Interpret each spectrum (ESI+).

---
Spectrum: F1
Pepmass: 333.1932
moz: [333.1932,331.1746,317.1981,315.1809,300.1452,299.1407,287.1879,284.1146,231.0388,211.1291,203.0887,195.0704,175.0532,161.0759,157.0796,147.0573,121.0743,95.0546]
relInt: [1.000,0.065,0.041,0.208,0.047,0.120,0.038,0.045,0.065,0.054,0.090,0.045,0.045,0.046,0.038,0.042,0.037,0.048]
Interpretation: Precursor loses H2O to 315.1809, CH2O2 to 287.1879. RT 245 s.

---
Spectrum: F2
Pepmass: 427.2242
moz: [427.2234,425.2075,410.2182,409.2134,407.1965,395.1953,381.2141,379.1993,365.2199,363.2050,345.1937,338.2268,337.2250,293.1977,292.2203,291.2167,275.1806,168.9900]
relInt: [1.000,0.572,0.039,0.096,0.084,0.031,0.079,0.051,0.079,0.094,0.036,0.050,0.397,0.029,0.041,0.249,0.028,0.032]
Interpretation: Ion formula C24H31N2O5+; adduct and structure open. A better scan would help confirm this. RT 249 s.

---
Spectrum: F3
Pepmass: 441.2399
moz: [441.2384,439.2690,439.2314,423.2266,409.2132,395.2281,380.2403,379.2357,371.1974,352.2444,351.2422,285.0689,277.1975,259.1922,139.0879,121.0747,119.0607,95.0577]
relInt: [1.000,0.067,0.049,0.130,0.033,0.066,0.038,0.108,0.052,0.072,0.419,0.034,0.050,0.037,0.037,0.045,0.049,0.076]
annotation: [null,null,null,"C25H31N2O4+ (loss of H2O)","C24H29N2O4+ (loss of CH4O)",null,null,null,"C21H27N2O4+ (loss of C4H6O)",null,"C23H31N2O+ (loss of C2H2O4)",null,null,null,null,null,"C7H7N2+",null]
Interpretation: Best ion formula, uncertain: C25H33N2O5+. RT 259 s.
Possible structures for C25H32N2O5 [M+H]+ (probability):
  Ifetroban, CCCCCNC(=O)c1coc(C2C3CCC(O3)C2Cc2ccccc2CCC(=O)O)n1 (46%)
  other (54%)

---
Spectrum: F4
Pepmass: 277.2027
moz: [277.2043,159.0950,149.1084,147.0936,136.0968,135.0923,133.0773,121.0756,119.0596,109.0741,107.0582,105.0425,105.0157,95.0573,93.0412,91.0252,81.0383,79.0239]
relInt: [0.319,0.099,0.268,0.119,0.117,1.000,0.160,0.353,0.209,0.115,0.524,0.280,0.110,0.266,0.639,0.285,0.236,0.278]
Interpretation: By mass alone: 121.0756 C7H9N2+, 119.0596 C7H7N2+. RT 240 s.

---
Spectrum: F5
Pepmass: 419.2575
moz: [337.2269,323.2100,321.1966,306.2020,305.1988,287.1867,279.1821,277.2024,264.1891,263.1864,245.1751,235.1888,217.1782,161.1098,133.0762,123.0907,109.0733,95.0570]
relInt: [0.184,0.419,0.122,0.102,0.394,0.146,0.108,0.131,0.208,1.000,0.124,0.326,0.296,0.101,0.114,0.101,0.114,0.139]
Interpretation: By mass alone: 133.0762 C8H9N2+. RT 261 s.

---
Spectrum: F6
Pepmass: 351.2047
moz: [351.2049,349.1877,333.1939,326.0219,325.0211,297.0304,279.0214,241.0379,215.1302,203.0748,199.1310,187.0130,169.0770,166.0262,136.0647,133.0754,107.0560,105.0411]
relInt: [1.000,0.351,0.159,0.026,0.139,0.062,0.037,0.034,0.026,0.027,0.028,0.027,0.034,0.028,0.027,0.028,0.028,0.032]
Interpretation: Precursor loses H2O to 333.1939. By mass alone: 133.0754 C8H9N2+. RT 218 s.

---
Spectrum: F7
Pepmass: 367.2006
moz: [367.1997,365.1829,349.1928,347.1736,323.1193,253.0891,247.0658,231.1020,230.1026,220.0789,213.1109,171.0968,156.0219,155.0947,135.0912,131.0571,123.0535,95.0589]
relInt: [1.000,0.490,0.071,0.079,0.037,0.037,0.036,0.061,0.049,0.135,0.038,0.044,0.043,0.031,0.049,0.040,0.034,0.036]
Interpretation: Best ion formula, uncertain: C22H27N2O3+. A better scan would help confirm this. RT 205 s.

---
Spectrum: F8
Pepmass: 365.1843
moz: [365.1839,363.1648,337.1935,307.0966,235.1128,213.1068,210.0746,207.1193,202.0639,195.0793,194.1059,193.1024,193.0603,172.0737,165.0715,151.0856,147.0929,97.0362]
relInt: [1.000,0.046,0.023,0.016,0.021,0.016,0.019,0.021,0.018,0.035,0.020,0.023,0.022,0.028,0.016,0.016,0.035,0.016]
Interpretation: Unknown. RT 201 s.

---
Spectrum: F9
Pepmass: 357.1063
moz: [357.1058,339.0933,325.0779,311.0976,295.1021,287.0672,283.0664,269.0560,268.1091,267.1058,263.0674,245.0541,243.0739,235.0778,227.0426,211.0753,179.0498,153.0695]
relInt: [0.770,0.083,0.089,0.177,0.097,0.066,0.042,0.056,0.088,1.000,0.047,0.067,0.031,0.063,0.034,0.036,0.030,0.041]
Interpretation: Candidate ion formulas, none certain: C19H15F2N2O3+, score 0.57; C16H16F3N2O4+, score 0.43. The first would be C19H14F2N2O3 as [M+H]+. Under C19H15F2N2O3+: fragment formulas: 339.0933 C19H13F2N2O2+, 325.0779 C18H11F2N2O2+, 311.0976 C18H13F2N2O+, 263.0674 C18H9F2+, 153.0695 C12H9+. RT 169 s.

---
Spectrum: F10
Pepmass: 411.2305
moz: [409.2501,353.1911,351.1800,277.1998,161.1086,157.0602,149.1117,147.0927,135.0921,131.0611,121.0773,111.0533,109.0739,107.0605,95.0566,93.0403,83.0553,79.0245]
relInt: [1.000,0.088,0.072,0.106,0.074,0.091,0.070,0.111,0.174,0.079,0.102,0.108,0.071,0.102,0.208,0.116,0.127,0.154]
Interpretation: By mass alone: 157.0602 C6H9N2O3+, 135.0921 C8H11N2+, 107.0605 C6H7N2+. RT 260 s.

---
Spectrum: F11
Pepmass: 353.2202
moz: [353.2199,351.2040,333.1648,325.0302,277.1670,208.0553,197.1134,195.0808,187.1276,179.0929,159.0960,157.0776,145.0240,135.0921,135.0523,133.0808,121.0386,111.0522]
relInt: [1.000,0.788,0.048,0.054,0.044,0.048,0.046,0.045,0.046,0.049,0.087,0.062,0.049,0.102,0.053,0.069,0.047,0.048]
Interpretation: Best ion formula, uncertain: C20H30N2NaO2+. A better scan would help confirm this. RT 232 s.

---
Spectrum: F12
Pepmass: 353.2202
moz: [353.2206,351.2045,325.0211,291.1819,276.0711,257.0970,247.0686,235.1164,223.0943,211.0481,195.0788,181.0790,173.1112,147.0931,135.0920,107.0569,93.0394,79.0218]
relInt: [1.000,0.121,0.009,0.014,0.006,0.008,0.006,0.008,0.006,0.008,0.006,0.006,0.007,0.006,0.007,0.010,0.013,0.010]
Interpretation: Best ion formula, uncertain: C20H30N2NaO2+. A better scan would help confirm this. RT 242 s.

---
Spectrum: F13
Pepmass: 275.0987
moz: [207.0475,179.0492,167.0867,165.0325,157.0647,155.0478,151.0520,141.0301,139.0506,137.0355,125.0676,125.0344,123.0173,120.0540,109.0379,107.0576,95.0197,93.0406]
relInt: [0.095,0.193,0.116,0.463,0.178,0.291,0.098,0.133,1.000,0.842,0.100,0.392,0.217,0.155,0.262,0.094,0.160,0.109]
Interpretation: By mass alone: 125.0344 C5H5N2O2+. RT 164 s.

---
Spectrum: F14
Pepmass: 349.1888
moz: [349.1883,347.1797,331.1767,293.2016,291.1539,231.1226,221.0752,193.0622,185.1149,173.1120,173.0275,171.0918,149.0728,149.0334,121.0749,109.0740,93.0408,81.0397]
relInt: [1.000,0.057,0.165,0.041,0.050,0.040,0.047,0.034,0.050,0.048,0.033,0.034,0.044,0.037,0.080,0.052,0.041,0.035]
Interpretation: Precursor loses H2O to 331.1767. By mass alone: 171.0918 C11H11N2+. RT 226 s.

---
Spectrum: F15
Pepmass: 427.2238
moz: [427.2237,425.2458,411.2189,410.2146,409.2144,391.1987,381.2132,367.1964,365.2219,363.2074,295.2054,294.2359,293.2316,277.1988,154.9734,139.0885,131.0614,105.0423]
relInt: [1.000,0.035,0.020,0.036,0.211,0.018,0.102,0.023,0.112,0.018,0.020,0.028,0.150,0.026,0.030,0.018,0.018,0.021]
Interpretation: Ion C24H31N2O5+, likely [M+H]+ of C24H30N2O5; structure open. RT 245 s.

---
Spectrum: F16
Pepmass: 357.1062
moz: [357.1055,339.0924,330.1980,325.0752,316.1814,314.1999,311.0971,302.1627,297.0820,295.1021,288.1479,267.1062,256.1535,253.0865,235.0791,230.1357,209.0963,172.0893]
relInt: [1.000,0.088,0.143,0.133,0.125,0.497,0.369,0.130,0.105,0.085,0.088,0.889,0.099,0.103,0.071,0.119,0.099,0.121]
annotation: ["C16H16F3N2O4+ precursor",null,null,null,null,null,"C15H15F2NO4+•",null,"C14H13F2NO4+•",null,null,null,null,"C13H14FO4+ (loss of C3H2F2N2)",null,null,null,null]
Interpretation: Best ion formula, uncertain: C16H16F3N2O4+. RT 177 s.
Possible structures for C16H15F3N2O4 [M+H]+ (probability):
  O=C(O)COCC(=O)N1CCc2c([nH]c3ccccc23)C1C(F)(F)F (14%)
  CC1CC(C)N(CC(=O)O)c2nc3oc(=O)cc(C(F)(F)F)c3cc21 (5%)
  other (81%)

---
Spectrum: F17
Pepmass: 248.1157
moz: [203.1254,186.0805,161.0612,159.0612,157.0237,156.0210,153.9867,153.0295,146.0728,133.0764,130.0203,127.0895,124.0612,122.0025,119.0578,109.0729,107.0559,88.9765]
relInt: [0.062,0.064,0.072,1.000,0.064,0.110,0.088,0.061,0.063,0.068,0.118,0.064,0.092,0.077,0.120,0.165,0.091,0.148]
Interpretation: By mass alone: 133.0764 C8H9N2+. RT 179 s.

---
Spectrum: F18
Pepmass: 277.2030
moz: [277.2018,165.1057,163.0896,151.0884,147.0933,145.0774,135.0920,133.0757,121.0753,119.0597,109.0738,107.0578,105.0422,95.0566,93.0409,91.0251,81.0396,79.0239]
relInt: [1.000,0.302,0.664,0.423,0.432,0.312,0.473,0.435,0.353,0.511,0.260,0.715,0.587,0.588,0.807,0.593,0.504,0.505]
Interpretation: By mass alone: 135.0920 C8H11N2+, 133.0757 C8H9N2+, 121.0753 C7H9N2+, 119.0597 C7H7N2+. RT 228 s.

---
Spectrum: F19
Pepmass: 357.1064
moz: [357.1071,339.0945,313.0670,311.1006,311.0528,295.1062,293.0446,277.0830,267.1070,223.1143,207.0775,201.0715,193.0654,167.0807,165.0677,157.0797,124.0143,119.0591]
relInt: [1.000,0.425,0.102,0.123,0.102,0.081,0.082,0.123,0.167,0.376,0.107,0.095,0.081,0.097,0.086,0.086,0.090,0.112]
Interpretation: Precursor loses H2O to 339.0945, CH2O2 to 311.1006. RT 172 s.

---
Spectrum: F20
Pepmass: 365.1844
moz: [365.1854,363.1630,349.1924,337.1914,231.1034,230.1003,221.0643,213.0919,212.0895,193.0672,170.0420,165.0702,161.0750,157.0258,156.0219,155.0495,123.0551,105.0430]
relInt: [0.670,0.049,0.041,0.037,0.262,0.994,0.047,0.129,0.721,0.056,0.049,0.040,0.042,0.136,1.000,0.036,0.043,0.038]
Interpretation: Best ion formula, uncertain: C22H25N2O3+. A better scan would help confirm this. RT 204 s.

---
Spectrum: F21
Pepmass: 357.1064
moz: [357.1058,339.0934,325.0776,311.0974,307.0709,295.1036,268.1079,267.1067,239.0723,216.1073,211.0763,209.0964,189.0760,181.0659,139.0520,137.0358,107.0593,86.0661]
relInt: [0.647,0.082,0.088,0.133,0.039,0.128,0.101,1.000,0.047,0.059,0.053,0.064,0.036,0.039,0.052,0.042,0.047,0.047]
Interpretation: Candidate ion formulas, none certain: C19H15F2N2O3+, score 0.61; C16H16F3N2O4+, score 0.39. The first would be C19H14F2N2O3 as [M+H]+. Under C19H15F2N2O3+: fragment formulas: 339.0934 C19H13F2N2O2+, 325.0776 C18H11F2N2O2+, 311.0974 C18H13F2N2O+, 295.1036 C18H13F2N2+, 139.0520 C3H8FN2O3+, 137.0358 C3H6FN2O3+. RT 181 s.

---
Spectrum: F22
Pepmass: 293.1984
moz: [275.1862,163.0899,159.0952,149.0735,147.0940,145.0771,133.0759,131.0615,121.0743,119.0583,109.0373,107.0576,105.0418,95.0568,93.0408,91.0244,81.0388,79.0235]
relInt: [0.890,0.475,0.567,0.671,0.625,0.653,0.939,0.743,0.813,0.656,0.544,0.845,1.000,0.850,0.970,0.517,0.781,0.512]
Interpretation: Precursor loses H2O to 275.1862. By mass alone: 133.0759 C8H9N2+. RT 190 s.

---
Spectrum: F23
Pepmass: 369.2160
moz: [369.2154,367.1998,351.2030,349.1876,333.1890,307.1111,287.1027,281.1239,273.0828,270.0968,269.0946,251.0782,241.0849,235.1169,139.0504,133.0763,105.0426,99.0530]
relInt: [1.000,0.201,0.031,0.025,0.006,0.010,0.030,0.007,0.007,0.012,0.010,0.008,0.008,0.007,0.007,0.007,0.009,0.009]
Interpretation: Best ion formula, uncertain: C20H30N2NaO3+. RT 190 s.

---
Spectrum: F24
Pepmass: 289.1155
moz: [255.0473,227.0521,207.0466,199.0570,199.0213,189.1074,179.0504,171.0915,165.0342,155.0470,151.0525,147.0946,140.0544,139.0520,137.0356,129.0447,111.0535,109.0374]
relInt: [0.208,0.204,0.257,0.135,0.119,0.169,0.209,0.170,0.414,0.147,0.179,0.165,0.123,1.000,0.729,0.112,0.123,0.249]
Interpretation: No annotation. RT 181 s.

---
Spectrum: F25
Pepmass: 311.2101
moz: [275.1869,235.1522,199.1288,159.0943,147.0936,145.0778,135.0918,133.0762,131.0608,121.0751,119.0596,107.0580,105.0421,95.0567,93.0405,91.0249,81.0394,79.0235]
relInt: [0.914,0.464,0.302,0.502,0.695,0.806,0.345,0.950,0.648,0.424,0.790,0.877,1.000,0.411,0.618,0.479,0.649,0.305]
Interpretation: By mass alone: 135.0918 C8H11N2+, 133.0762 C8H9N2+, 131.0608 C8H7N2+, 119.0596 C7H7N2+. RT 189 s.

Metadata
Source: Turbinellus floccosus
Instrument: impact HD
Sample: setting: wild collected, mushroom festival, rural; material: mushroom fruiting body tissue; extract: methanol
Project: Mount Pisgah Mushrooms 2019 Samples
Repository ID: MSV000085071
